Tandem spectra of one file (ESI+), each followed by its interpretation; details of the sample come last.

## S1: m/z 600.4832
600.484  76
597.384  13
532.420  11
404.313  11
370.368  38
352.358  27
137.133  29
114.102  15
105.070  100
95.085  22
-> Mass differences fit C5H8 to 532.420. Small ions: 105.070 C8H9+, 95.085 C7H11+. No confident formula. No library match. Observed at 789 s.

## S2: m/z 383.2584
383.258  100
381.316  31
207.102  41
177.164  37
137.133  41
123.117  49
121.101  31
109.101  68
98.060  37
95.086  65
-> Tentative composition C25H35O3+. Confidence 0.69. Observed at 837 s.
Annotated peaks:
m/z 95.086 C7H11+
m/z 109.101 C8H13+
m/z 177.164 C13H21+
m/z 207.102 C12H15O3+ loss of C13H20
m/z 383.258 C25H35O3+ (precursor)
Possible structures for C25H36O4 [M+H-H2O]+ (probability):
0.15 cacospongionolide B, C=C1CCCC2C1(C)CCC(C)C2(C)CCC1=CCC(C2=CC(=O)OC2O)OC1
0.85 not listed

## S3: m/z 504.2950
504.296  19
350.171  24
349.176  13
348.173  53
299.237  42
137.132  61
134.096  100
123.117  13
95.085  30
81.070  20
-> Small ions: 134.096 C9H12N+, 95.085 C7H11+, 81.070 C6H9+. No confident formula. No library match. Observed at 705 s.

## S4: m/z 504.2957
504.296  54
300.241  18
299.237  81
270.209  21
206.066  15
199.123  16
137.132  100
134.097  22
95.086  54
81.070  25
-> Small ions: 134.097 C9H12N+, 95.086 C7H11+, 81.070 C6H9+. No confident formula. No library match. Observed at 754 s.

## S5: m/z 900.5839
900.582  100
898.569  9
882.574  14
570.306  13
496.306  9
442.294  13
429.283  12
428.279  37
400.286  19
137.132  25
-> Mass differences fit H2O to 882.574. No confident formula. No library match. Observed at 746 s.

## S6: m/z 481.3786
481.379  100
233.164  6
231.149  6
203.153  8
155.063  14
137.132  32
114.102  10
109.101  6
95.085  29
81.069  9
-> Small ions: 95.085 C7H11+. No confident formula. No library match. Observed at 721 s.

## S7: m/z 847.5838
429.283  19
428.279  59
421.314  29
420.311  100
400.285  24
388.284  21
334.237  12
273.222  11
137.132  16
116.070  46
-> Small ions: 116.070 C5H10NO2+. No confident formula. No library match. Observed at 745 s.

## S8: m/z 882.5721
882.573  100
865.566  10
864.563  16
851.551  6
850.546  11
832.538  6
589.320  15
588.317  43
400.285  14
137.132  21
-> Mass differences fit H2O to 864.563, CH4O to 850.546. No confident formula. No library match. Observed at 789 s.

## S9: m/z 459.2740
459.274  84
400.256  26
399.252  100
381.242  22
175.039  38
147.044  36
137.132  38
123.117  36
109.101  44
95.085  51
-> Ion C27H39O6+, likely [M+H]+ of C27H38O6; structure open. Confidence 0.85. Observed at 759 s.
Annotated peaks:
m/z 95.085 C7H11+
m/z 109.101 C8H13+
m/z 147.044 C9H7O2+
m/z 175.039 C10H7O3+
m/z 381.242 C25H33O3+ loss of C2H6O3
m/z 399.252 C25H35O4+ loss of C2H4O2
m/z 459.274 C27H39O6+ (precursor)

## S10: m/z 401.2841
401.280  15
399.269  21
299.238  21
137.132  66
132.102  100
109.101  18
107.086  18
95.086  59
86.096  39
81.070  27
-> Small ions: 109.101 C8H13+, 107.086 C8H11+, 95.086 C7H11+, 86.096 C5H12N+, 81.070 C6H9+. Often a marker: 86.096 (leucine or isoleucine immonium); isomers are possible. Ranked ion formulas (unconfirmed): C21H41N2O3S+ 0.09. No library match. Observed at 807 s.

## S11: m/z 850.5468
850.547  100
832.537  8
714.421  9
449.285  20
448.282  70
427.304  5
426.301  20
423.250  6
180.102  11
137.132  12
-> Mass differences fit H2O to 832.537. No confident formula. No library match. Observed at 838 s.

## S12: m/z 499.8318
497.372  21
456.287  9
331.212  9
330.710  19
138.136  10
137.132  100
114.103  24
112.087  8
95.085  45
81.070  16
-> Small ions: 95.085 C7H11+, 81.070 C6H9+. No confident formula. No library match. Observed at 736 s.

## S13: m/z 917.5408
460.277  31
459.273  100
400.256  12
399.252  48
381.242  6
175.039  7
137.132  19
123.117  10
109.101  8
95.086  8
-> The ion at 459.273 would be the monomer if this is a proton-bound dimer. Small ions: 109.101 C8H13+, 95.086 C7H11+. No confident formula. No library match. Observed at 761 s.

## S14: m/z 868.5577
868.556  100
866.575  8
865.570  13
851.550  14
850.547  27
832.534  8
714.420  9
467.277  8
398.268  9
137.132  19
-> Mass differences fit H2O to 850.547, 2 H2O to 832.534. No confident formula. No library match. Observed at 826 s.

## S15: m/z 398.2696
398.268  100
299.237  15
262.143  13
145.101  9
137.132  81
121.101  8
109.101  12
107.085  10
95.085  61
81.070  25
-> Ion C25H36NO3+, likely [M+H]+ of C25H35NO3; structure open. Likely class: Prenol lipids. Confidence 0.76. Observed at 852 s.
Annotated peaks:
m/z 81.070 C6H9+
m/z 95.085 C7H11+
m/z 107.085 C8H11+
m/z 109.101 C8H13+
m/z 145.101 C11H13+
m/z 262.143 C15H20NO3+ loss of C10H16
m/z 299.237 C21H31O+ loss of C4H5NO2
m/z 398.268 C25H36NO3+ (precursor)

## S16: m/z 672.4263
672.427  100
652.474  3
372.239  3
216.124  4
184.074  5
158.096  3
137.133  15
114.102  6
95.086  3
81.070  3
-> Small ions: 95.086 C7H11+, 81.070 C6H9+. No confident formula. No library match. Observed at 793 s.

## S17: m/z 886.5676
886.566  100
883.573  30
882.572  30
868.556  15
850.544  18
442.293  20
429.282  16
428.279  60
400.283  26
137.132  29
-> Mass differences fit H2O to 868.556, 2 H2O to 850.544. No confident formula. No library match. Observed at 746 s.

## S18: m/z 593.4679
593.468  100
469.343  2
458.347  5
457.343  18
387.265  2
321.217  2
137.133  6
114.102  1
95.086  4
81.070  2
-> Ranked ion formulas (unconfirmed): C38H61N2O3+ 0.76. The first would be C38H60N2O3 as [M+H]+. Assuming C38H61N2O3+: assigned ions: 469.343 C29H45N2O3+, 457.343 C28H45N2O3+, 387.265 C23H35N2O3+, 321.217 C18H29N2O3+, 95.086 C7H11+, 81.070 C6H9+. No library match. Observed at 811 s.

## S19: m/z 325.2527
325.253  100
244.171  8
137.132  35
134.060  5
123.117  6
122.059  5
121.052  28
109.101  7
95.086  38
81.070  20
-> Small ions: 109.101 C8H13+, 95.086 C7H11+, 81.070 C6H9+. No confident formula. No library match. Observed at 862 s.

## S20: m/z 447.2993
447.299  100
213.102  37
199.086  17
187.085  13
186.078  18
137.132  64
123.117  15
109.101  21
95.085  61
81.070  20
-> Small ions: 109.101 C8H13+, 95.085 C7H11+, 81.070 C6H9+. No confident formula. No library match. Observed at 739 s.

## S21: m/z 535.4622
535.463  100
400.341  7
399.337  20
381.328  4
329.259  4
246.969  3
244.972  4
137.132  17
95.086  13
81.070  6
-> Ion C36H59N2O+, likely [M+H]+ of C36H58N2O; structure open. Confidence 0.85. Observed at 847 s.
Annotated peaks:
m/z 81.070 C6H9+
m/z 95.086 C7H11+
m/z 329.259 C21H33N2O+
m/z 381.328 C26H41N2+ loss of C10H18O
m/z 399.337 C26H43N2O+ loss of C10H16
m/z 535.463 C36H59N2O+ (precursor)

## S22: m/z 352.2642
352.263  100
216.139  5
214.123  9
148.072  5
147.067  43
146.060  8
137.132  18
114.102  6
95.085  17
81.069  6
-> Ion C24H34NO+, likely [M+H]+ of C24H33NO; structure open. Confidence 0.70. Observed at 827 s.
Annotated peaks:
m/z 81.069 C6H9+
m/z 95.085 C7H11+
m/z 146.060 C9H8NO+
m/z 214.123 C14H16NO+ loss of C10H18
m/z 216.139 C14H18NO+ loss of C10H16
m/z 352.263 C24H34NO+ (precursor)

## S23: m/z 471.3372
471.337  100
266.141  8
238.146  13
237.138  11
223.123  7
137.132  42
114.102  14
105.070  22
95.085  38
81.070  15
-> Small ions: 105.070 C8H9+, 95.085 C7H11+, 81.070 C6H9+. No confident formula. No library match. Observed at 741 s.

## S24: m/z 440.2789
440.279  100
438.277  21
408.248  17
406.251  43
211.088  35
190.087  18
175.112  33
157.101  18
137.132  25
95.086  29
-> Tentative composition C25H39NNaO4+. This ion alone may not settle the call. Confidence 0.87. Observed at 739 s.
Annotated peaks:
m/z 95.086 C7H11+
m/z 157.101 C12H13+
m/z 175.112 C12H15O+
m/z 190.087 C11H12NO2+
m/z 408.248 C24H35NNaO3+ loss of CH4O
m/z 440.279 C25H39NNaO4+ (precursor)

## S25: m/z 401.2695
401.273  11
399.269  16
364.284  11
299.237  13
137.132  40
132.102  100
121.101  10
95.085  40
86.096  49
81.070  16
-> Small ions: 95.085 C7H11+, 86.096 C5H12N+, 81.070 C6H9+. Often a marker: 86.096 (leucine or isoleucine immonium); isomers are possible. No confident formula. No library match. Observed at 810 s.

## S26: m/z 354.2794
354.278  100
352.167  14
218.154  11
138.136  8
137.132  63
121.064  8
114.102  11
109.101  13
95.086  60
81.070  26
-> Tentative composition C24H36NO+. Confidence 0.64. Observed at 879 s.
Annotated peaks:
m/z 81.070 C6H9+
m/z 95.086 C7H11+
m/z 109.101 C8H13+
m/z 121.064 C8H9O+
m/z 218.154 C14H20NO+ loss of C10H16
m/z 354.278 C24H36NO+ (precursor)

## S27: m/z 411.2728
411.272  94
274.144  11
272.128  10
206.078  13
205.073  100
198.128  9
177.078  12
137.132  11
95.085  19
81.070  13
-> Small ions: 95.085 C7H11+, 81.070 C6H9+. No confident formula. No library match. Observed at 709 s.

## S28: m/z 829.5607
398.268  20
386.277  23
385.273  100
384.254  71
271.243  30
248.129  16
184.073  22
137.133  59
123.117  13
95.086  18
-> Small ions: 95.086 C7H11+. No confident formula. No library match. Observed at 822 s.

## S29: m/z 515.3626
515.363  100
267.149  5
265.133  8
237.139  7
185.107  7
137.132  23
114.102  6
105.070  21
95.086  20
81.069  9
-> Small ions: 105.070 C8H9+, 95.086 C7H11+. No confident formula. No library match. Observed at 717 s.

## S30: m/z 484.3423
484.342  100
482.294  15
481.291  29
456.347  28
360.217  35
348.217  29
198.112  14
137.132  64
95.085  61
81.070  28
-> Ion C30H46NO4+, likely [M+H]+ of C30H45NO4; structure open. Confidence 0.82. Observed at 852 s.
Annotated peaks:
m/z 81.070 C6H9+
m/z 95.085 C7H11+
m/z 198.112 C10H16NO3+
m/z 348.217 C20H30NO4+ loss of C10H16
m/z 360.217 C21H30NO4+ loss of C9H16
m/z 456.347 C29H46NO3+ loss of CO
m/z 484.342 C30H46NO4+ (precursor)

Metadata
Species: Dictyonella (sponge)
Method: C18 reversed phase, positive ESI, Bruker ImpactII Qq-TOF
Extract: dichloromethane-methanol (1:1)
Material: frozen sponge tissue
Setting: Solomon Islands
Title: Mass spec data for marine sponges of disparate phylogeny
